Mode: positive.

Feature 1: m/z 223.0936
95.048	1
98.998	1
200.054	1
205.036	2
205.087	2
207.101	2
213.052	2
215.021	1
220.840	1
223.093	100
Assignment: Ion formula probably C10H16NaO4+. This scan alone may not settle the call. Elutes at 128 s.

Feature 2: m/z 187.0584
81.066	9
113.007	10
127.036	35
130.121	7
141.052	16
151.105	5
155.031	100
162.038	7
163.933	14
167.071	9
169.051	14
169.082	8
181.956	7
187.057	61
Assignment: Tentative formulas, best first: C6H12NaO5+ (score 0.10, explains 46%). Precursor loses CH4O to 155.031, CH2O2 to 141.052, C2H4O2 to 127.036. Elutes at 132 s.

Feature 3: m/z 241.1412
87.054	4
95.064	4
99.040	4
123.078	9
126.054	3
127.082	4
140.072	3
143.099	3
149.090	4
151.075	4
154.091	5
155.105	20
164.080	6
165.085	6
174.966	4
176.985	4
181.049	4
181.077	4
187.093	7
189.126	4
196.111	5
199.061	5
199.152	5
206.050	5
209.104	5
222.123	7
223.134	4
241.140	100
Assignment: Unassigned. Elutes at 144 s.

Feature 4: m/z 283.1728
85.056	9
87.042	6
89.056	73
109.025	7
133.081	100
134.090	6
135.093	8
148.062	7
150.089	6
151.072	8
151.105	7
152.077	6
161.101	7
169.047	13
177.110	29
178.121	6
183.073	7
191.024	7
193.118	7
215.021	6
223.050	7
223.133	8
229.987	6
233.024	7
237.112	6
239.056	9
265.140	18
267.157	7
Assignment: Ion formula probably C12H27O7+. This scan alone may not settle the call. Some main peaks are unassigned, so the spectrum may be mixed. Elutes at 131 s.

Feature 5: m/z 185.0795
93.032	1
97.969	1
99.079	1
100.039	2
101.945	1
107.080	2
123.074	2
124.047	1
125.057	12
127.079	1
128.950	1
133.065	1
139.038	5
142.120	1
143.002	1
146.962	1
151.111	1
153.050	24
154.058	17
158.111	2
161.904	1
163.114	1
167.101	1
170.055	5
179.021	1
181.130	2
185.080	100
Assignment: Ion formula C9H13O4+; adduct and structure open. May be an in-source fragment. Elutes at 135 s.

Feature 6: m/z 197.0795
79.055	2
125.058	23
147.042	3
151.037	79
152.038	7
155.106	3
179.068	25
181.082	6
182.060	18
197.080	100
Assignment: [M+H]+ of C10H12O4; best candidate, uncertain: beta-Hydroxypropiovanillone, COc1cc(C(=O)CCO)ccc1O. Likely class: Organooxygen compounds. Elutes at 137 s.
Possible structures for C10H12O4 [M+H]+ (probability): beta-Hydroxypropiovanillone, COc1cc(C(=O)CCO)ccc1O 56% | 3-hydroxy-1-(3-hydroxy-4-methoxyphenyl)propan-1-one, COc1ccc(C(=O)CCO)cc1O 3% | other 41%
Peak formulas, by exact mass: 197.080: C10H13O4+ (precursor) | 179.068: C10H11O3+ (H2O lost) | 151.037: C8H7O3+ (C2H6O lost) | 125.058: C7H9O2+ (C3H4O2 lost)

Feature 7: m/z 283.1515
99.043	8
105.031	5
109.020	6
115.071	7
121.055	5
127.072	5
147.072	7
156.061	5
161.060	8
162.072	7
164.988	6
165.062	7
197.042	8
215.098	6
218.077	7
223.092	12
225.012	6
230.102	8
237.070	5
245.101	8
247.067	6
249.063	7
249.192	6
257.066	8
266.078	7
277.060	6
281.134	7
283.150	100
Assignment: Ion formula probably C15H23O5+. This scan alone may not settle the call. Elutes at 127 s.

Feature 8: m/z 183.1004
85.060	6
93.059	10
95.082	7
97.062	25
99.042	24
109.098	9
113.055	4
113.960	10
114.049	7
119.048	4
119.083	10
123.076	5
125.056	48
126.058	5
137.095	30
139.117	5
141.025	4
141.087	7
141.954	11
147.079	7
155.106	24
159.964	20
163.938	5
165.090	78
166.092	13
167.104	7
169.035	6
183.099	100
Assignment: Ion formula probably C10H15O3+. Elutes at 128 s.

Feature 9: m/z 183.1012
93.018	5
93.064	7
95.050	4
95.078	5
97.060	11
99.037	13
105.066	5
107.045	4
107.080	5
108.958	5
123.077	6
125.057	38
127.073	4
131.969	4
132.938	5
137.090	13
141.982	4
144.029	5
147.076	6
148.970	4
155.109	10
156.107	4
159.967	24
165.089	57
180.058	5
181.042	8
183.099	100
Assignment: Ion formula probably C10H15O3+. Elutes at 129 s.

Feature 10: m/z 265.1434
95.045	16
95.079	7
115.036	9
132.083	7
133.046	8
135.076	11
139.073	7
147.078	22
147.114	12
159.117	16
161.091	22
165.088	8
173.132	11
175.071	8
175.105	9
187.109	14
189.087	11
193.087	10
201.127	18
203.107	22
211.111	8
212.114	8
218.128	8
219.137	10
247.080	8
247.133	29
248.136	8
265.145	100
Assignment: Ion formula C15H21O4+; adduct and structure open. Elutes at 130 s.

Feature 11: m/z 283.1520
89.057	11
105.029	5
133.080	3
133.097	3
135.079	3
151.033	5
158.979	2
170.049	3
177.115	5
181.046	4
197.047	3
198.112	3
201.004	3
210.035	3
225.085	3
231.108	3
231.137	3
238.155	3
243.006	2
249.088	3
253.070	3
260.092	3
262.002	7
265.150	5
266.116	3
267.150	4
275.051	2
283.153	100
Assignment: Ion formula probably C15H23O5+. This scan alone may not settle the call. Elutes at 130 s.

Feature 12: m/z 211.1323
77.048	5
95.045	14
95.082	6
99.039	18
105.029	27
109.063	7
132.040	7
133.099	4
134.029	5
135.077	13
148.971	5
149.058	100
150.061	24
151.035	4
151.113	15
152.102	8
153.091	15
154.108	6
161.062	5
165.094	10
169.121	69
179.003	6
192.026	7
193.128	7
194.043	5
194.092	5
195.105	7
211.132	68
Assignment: C12H19O3+; most likely C12H18O3 as [M+H]+. No structure assigned. This scan alone may not settle the call. Elutes at 142 s.
Peak formulas, by exact mass: 211.132: C12H19O3+ (precursor) | 169.121: C10H17O2+ (C2H2O lost) | 153.091: C9H13O2+ (C3H6O lost) | 149.058: C9H9O2+ (C3H10O lost) | 109.063: C7H9O+ (C5H10O2 lost)

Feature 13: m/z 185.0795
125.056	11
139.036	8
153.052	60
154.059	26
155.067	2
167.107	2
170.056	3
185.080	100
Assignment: Ion formula C9H13O4+; adduct and structure open. This scan alone may not settle the call. Elutes at 137 s.

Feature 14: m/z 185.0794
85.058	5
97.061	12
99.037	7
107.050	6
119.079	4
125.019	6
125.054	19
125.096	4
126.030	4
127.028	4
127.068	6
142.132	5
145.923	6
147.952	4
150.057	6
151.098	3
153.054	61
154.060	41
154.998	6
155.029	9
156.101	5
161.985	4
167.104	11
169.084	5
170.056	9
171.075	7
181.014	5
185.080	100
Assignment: C9H13O4+; most likely C9H12O4 as [M+H]+. No structure assigned. Elutes at 134 s.
Possible structures for C9H12O4 [M+H]+ (probability): 3,4,5-Trimethoxyphenol, COc1cc(O)cc(OC)c1OC 26% | 2,3,5-trimethoxyphenol, COc1cc(O)c(OC)c(OC)c1 5% | methyl 7-oxo-5-oxaspiro[3.4]octane-8-carboxylate, COC(=O)C1C(=O)COC12CCC2 4% | other 65%
Peak formulas, by exact mass: 185.080: C9H13O4+ (precursor) | 153.054: C8H9O3+ (CH4O lost)

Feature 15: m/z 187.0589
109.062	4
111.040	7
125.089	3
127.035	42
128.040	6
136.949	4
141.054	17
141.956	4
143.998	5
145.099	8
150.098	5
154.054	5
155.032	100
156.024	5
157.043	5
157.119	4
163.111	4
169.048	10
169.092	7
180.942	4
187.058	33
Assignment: C8H11O5+; most likely C8H10O5 as [M+H]+. No structure assigned. This scan alone may not settle the call. Elutes at 130 s.
Possible structures for C8H10O5 [M+H]+ (probability): 5,6-dimethoxybenzene-1,2,4-triol, COc1c(O)cc(O)c(O)c1OC 7% | 3,6-dimethoxybenzene-1,2,4-triol, COc1cc(O)c(OC)c(O)c1O (in silico) 7% | 2,4-dimethoxybenzene-1,3,5-triol, COc1c(O)cc(O)c(OC)c1O 4% | 4R-Talactone B, COC(=O)CC1=C(O)C(=O)OC1C 4% | other 78%
Peak formulas, by exact mass: 187.058: C8H11O5+ (precursor) | 169.048: C8H9O4+ (H2O lost) | 155.032: C7H7O4+ (CH4O lost) | 141.054: C7H9O3+ (CH2O2 lost)

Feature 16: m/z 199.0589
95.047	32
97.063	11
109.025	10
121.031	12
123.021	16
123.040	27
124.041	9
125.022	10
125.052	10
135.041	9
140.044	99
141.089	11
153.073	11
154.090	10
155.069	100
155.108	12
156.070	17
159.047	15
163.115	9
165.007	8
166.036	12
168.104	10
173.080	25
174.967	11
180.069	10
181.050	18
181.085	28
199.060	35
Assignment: [M+H]+ of C9H10O5; best candidate, uncertain: Syringic acid, COc1cc(C(=O)O)cc(OC)c1O. Elutes at 140 s.

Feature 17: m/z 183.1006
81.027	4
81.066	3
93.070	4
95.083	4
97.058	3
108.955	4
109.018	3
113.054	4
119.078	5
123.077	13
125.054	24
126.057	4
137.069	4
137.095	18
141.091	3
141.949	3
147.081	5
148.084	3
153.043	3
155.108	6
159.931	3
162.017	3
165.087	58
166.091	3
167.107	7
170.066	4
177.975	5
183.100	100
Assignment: Ion formula probably C10H15O3+. Elutes at 126 s.

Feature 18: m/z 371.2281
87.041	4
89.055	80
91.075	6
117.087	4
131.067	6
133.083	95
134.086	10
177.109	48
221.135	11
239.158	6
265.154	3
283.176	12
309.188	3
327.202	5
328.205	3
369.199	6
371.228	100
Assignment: Ion formula C16H35O9+; adduct and structure open. This scan alone may not settle the call. Some main peaks are unassigned, so the spectrum may be mixed. Elutes at 143 s.

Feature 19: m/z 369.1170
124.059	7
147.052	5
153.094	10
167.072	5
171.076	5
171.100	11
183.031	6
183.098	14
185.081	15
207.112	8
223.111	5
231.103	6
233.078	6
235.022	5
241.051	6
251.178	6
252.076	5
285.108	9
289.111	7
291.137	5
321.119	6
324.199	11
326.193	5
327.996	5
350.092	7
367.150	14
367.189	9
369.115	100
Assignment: Ion formula probably C15H22NaO9+. Another ion of the same compound would help confirm this. Elutes at 134 s.

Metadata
Source: Homo sapiens
Acquired on: maXis
Study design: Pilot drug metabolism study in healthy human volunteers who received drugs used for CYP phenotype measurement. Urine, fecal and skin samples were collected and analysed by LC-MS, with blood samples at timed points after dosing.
Clinical group: healthy
Material: skin
Dataset: DrugMetabolism
Accession: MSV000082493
